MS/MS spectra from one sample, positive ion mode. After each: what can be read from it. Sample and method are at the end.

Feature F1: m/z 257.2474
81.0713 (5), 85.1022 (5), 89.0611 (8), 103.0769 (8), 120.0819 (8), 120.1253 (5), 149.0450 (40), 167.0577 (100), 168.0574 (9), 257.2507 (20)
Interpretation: Reads as siloxane background ion. Retention time: 24 s.

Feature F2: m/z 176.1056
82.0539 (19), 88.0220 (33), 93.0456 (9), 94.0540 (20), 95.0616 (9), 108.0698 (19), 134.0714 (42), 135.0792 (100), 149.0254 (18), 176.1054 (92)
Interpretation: No annotation. Retention time: 24 s.

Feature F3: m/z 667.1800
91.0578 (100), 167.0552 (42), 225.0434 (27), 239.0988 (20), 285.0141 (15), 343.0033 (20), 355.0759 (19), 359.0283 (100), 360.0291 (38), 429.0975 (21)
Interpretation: Reads as siloxane background ion. Retention time: 25 s.

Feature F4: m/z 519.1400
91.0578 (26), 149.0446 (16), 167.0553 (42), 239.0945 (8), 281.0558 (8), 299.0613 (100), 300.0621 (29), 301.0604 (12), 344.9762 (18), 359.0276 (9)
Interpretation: Reads as siloxane background ion. Retention time: 26 s.

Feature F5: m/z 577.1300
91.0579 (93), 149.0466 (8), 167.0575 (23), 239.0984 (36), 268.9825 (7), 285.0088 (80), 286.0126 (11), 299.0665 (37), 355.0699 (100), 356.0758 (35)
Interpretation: Reads as siloxane background ion. Retention time: 27 s.

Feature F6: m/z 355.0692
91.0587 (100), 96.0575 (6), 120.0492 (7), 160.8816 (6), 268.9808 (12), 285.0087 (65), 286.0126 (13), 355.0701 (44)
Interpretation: Reads as siloxane background ion. Retention time: 27 s.

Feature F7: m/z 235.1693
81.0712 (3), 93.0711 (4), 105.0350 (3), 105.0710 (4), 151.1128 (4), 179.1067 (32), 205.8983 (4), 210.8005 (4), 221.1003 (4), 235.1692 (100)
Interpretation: [M+H]+ of C15H22O2, probably 3,5-Ditert-butyl-4-hydroxybenzaldehyde, CC(C)(C)c1cc(C=O)cc(C(C)(C)C)c1O. Retention time: 27 s.
Chance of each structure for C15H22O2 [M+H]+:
- 3,5-Ditert-butyl-4-hydroxybenzaldehyde, CC(C)(C)c1cc(C=O)cc(C(C)(C)C)c1O: 75%
- 3,5-Di-tert-butylsalicylaldehyde, CC(C)(C)c1cc(C=O)c(O)c(C(C)(C)C)c1: 5%
- other: 20%
Assigned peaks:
- 235.1692 = C15H23O2+ (precursor)
- 179.1067 = C11H15O2+ (piece *c1cc(C=O)cc(C(C)(C)C)c1O)
- 151.1128 = C10H15O+
- 105.0710 = C8H9+
- 93.0711 = C7H9+

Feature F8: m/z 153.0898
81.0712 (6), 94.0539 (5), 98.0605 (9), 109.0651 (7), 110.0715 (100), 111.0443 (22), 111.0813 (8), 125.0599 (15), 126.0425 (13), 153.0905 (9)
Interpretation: Likely formula C9H12O2 ([M+H]+, ion C9H13O2+). Retention time: 28 s.

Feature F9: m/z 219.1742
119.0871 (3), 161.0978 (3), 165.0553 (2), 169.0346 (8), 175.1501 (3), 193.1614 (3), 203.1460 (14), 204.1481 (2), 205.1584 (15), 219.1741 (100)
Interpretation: Best ion formula, uncertain: C15H23O+. Retention time: 29 s.

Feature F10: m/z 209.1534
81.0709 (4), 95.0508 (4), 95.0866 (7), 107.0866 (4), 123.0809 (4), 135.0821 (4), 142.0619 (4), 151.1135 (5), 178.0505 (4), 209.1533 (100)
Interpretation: Composition C13H21O2+; not identified further. Retention time: 29 s.

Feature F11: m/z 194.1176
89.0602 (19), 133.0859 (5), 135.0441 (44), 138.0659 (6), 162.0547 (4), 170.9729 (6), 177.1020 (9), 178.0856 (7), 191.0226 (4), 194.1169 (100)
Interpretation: Likely formula C11H15NO2 ([M+H]+, ion C11H16NO2+). Retention time: 31 s.
Assigned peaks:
- 194.1169 = C11H16NO2+ (precursor)
- 178.0856 = C10H12NO2+
- 135.0441 = C8H7O2+

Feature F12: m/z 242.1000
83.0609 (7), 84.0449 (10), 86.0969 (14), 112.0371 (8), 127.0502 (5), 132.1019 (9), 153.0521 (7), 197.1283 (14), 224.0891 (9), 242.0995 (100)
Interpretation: [M+Na]+ of C9H17NO5; best candidate, uncertain: pantothenic acid, CC(C)(CO)C(O)C(=O)NCCC(=O)O. Retention time: 32 s.
Chance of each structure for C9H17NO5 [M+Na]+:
- pantothenic acid, CC(C)(CO)C(O)C(=O)NCCC(=O)O: 58%
- other: 42%
Assigned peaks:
- 242.0995 = C9H17NNaO5+ (precursor)
- 224.0891 = C9H15NNaO4+
- 153.0521 = C6H10NaO3+
- 132.1019 = C6H14NO2+
- 112.0371 = C3H7NNaO2+
- 86.0969 = C5H12N+
- 84.0449 = C4H6NO+

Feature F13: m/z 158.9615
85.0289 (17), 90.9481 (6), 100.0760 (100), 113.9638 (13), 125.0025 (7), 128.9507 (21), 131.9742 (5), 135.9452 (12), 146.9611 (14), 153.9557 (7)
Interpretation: Reads as inorganic or metal-containing ion. Retention time: 33 s.

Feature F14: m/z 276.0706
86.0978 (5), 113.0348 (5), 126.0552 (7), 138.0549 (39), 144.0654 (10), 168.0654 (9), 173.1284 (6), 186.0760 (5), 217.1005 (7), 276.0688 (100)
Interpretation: Fragments with one fitting formula: 144.0654 C6H10NO3+. Tentative formulas, best first: C10H14NO8+ 0.43. Retention time: 33 s.

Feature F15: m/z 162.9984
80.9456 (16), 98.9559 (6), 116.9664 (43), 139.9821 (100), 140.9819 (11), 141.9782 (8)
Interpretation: Reads as inorganic or metal-containing ion. Retention time: 34 s.

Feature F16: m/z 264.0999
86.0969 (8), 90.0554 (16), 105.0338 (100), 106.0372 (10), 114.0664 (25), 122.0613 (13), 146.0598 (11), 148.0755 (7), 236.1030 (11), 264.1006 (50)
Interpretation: Likely formula C15H15NO2 ([M+Na]+, ion C15H15NNaO2+). This ion alone may not settle the call. Retention time: 35 s.
Assigned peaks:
- 264.1006 = C15H15NNaO2+ (precursor)
- 148.0755 = C9H10NO+
- 146.0598 = C9H8NO+
- 122.0613 = C7H8NO+
- 105.0338 = C7H5O+
- 90.0554 = C3H8NO2+

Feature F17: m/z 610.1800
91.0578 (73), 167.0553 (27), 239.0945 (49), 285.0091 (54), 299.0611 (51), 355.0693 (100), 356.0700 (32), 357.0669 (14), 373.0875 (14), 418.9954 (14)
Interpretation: Reads as siloxane background ion. Retention time: 35 s.

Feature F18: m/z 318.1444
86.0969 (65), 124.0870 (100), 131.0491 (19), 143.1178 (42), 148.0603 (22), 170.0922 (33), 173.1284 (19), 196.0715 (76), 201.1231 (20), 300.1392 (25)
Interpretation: Tentative formulas, best first: C16H20N3O4+ 0.54. Top candidate: [M+H]+ of C16H19N3O4. If C16H20N3O4+: fragment formulas: 196.0715 C8H10N3O3+, 170.0922 C7H12N3O2+, 148.0603 C5H10NO4+, 143.1178 C7H15N2O+, 131.0491 C9H7O+, 124.0870 C6H10N3+, 86.0969 C5H12N+. Retention time: 36 s.

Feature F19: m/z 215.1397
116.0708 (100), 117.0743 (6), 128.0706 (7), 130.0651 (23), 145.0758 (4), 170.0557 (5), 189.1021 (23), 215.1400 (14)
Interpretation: Likely formula C10H18N2O3 ([M+H]+, ion C10H19N2O3+). Retention time: 38 s.
Assigned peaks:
- 215.1400 = C10H19N2O3+ (precursor)
- 145.0758 = C9H9N2+
- 130.0651 = C9H8N+
- 128.0706 = C6H10NO2+
- 116.0708 = C5H10NO2+

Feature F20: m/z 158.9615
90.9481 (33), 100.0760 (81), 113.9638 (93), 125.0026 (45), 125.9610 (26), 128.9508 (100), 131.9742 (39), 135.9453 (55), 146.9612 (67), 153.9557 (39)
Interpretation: Reads as inorganic or metal-containing ion. Retention time: 39 s.

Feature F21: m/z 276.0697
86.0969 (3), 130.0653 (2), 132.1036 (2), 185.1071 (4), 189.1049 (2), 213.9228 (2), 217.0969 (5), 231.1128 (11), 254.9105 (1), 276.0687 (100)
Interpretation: Fragments with one fitting formula: 130.0653 C9H8N+. Retention time: 39 s.

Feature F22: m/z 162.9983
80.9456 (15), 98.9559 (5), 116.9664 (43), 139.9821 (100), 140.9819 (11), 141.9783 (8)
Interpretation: Reads as inorganic or metal-containing ion. Retention time: 39 s.

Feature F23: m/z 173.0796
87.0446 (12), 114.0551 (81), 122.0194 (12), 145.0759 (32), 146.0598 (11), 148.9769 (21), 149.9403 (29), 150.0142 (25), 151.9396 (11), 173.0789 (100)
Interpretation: Fragments with one fitting formula: 114.0551 C5H8NO2+, 87.0446 C4H7O2+. Retention time: 40 s.

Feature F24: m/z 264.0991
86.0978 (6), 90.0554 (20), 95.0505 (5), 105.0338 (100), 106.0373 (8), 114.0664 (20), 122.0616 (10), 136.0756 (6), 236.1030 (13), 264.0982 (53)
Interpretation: Best ion formula, uncertain: C15H15NNaO2+. This ion alone may not settle the call. Retention time: 40 s.
Assigned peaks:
- 264.0982 = C15H15NNaO2+ (precursor)
- 136.0756 = C8H10NO+
- 105.0338 = C7H5O+
- 90.0554 = C3H8NO2+

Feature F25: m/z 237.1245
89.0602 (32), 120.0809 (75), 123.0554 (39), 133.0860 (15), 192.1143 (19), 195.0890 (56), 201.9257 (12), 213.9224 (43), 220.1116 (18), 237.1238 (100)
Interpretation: Best ion formula, uncertain: C12H17N2O3+. This scan alone may not settle the call. Retention time: 40 s.
Assigned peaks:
- 237.1238 = C12H17N2O3+ (precursor)
- 195.0890 = C10H13NO3+•
- 123.0554 = C6H7N2O+
- 120.0809 = C8H10N+

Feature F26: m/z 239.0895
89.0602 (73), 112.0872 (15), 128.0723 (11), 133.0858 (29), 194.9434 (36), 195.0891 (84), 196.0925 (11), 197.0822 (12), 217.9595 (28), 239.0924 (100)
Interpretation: Fragments with one fitting formula: 89.0602 C4H9O2+. Retention time: 41 s.

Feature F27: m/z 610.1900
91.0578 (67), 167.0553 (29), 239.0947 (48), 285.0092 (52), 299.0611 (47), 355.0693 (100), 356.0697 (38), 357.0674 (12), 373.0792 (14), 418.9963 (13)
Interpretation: Reads as siloxane background ion. Retention time: 41 s.

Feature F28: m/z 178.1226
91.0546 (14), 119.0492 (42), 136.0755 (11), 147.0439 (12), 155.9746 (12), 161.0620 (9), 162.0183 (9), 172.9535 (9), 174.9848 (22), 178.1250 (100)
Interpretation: Losses from the precursor: C3H6 to 136.0755, C3H9N to 119.0492. Fragments with one fitting formula: 91.0546 C7H7+. Retention time: 42 s.

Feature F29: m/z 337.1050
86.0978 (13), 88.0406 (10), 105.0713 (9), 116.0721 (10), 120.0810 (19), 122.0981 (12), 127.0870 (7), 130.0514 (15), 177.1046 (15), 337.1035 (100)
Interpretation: Fragments with one fitting formula: 120.0810 C8H10N+, 88.0406 C3H6NO2+. Retention time: 42 s.

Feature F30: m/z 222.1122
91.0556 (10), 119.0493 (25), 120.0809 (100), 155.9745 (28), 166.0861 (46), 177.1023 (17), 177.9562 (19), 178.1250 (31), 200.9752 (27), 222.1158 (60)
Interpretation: Fragments with one fitting formula: 120.0809 C8H10N+. Retention time: 43 s.

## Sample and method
Study organism: Homo sapiens
MS platform: Q Exactive
Preparation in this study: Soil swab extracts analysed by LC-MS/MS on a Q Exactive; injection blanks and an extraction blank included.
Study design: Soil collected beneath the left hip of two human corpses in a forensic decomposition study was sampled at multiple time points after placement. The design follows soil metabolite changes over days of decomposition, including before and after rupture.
Time: 10 days since placement
Treatment: corpse decomposition
Setting: pine forest
Health: post rupture
Material: soil beneath corpse left hip
Study: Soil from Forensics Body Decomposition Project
